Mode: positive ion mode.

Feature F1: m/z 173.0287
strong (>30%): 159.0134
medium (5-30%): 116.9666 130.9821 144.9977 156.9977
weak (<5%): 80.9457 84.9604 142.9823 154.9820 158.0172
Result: Reads as magnesium adduct ion (MgC4H6N4ONa+). Estimated probability 0.83.

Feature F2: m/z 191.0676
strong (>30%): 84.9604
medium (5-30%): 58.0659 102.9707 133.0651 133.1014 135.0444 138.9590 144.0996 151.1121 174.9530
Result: The ion is C9H12NaO3+. Another ion of the same compound would help confirm this. Some main peaks are unassigned, so the spectrum may be mixed.

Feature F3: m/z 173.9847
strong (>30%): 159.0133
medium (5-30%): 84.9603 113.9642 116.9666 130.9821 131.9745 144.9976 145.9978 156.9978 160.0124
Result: Likely inorganic or metal-containing ion. Estimated probability 0.80.

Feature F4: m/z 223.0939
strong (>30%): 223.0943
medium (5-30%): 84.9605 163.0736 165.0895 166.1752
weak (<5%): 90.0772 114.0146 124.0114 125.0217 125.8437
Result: Ion formula probably C10H16NaO4+.

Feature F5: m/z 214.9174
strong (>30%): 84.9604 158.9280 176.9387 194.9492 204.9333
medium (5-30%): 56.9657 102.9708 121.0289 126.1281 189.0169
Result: Likely inorganic or metal-containing ion. Estimated probability 0.80.

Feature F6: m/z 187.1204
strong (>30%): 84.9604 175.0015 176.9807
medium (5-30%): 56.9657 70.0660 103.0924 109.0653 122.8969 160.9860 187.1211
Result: Small ions: 70.0660 C4H8N+. No formula scored well. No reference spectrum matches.

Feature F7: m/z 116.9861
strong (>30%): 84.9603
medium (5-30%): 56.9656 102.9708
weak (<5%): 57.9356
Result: Likely inorganic or metal-containing ion. Estimated probability 0.80.

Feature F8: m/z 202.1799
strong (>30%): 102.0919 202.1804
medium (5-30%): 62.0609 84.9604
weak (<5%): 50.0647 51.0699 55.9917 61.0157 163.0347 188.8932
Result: Likely 4-Hydroxy-1-(2-hydroxyethyl)-2,2,6,6-tetramethylpiperidine, CC1(C)CC(O)CC(C)(C)N1CCO (C11H23NO2, [M+H]+). Estimated probability 0.75.
Assigned peaks: 202.1804 C11H24NO2+ precursor; 102.0919 C5H12NO+; 62.0609 C2H8NO+
Candidates for C11H23NO2 [M+H]+, with the chance of each: 75% 4-Hydroxy-1-(2-hydroxyethyl)-2,2,6,6-tetramethylpiperidine, CC1(C)CC(O)CC(C)(C)N1CCO; 4% 1-(2-hydroxyethyl)-2,2,5,6-tetramethylpiperidin-4-ol, CC1C(O)CC(C)(C)N(CCO)C1C; 4% 1-(2-hydroxyethyl)-2,2,5,5-tetramethylpiperidin-4-ol, CC1(C)CN(CCO)C(C)(C)CC1O; 17% something else

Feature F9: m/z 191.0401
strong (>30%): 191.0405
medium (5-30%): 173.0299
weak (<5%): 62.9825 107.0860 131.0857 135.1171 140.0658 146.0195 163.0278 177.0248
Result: Precursor loses H2O to 173.0299, CH3NO to 146.0195. No formula scored well. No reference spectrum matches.

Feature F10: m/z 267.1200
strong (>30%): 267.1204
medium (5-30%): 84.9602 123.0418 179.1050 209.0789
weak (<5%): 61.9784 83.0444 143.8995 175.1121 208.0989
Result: Ion formula probably C12H20NaO5+. Estimated probability 0.68.
Assigned peaks: 267.1204 C12H20NaO5+ precursor; 209.0789 C9H14NaO4+; 179.1050 C9H16NaO2+; 175.1121 C12H15O+; 123.0418 C5H8NaO2+

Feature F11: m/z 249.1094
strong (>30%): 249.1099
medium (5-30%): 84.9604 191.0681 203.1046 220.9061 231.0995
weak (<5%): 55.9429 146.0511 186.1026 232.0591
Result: Ion formula probably C12H18NaO4+.

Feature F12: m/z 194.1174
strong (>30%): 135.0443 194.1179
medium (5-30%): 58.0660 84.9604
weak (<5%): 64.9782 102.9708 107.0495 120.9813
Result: [M]+ of C11H16NO2; best candidate, uncertain: (4-carboxyphenyl)methyl-trimethylazanium, C[N+](C)(C)Cc1ccc(C(=O)O)cc1. Estimated probability 0.53.
Assigned peaks: 194.1179 C11H16NO2+ precursor; 135.0443 C8H7O2+; 107.0495 C7H7O+; 58.0660 C3H8N+
Candidates for C11H16NO2 [M]+, with the chance of each: 53% (4-carboxyphenyl)methyl-trimethylazanium, C[N+](C)(C)Cc1ccc(C(=O)O)cc1; 5% (3-carboxyphenyl)methyl-trimethylazanium, C[N+](C)(C)Cc1cccc(C(=O)O)c1; 42% something else

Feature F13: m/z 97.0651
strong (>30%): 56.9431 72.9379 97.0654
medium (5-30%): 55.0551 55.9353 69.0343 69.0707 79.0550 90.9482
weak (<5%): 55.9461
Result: Ion formula probably C6H9O+. The call may need more than this one scan. Some main peaks are unassigned, so the spectrum may be mixed.

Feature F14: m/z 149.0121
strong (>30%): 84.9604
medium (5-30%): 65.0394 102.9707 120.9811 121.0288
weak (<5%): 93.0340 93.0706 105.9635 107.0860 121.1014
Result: Precursor loses C2H6O to 102.9707. No formula scored well. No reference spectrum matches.

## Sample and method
Mass spectrometer: Q Exactive
Preparation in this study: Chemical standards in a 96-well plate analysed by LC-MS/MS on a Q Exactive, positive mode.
Material: chemical standard
Method: positive mode, Q Exactive
Run type: standard
Dataset: MSMS-Chooser - GNPS00004
Tags: GNPS, MSMS-Chooser, Chemical Standards
Accession: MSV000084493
